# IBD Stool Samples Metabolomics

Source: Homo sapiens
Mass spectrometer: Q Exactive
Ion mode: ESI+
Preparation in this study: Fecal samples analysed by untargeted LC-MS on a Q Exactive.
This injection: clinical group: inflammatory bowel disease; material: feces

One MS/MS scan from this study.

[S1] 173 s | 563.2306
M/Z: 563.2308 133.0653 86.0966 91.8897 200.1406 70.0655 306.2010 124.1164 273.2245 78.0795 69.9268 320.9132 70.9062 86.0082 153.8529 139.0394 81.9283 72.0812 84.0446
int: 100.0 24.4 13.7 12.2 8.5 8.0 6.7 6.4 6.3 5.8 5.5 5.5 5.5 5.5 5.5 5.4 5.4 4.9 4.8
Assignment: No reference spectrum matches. No formula scored well. By mass alone: 139.0394 C7H7O3+, 86.0966 C5H12N+, 84.0446 C4H6NO+, 72.0812 C4H10N+, 70.0655 C4H8N+. Possible markers: 86.0966 (leucine or isoleucine immonium), 84.0446 (glutamate or glutamine fragment), 70.0655 (proline immonium).
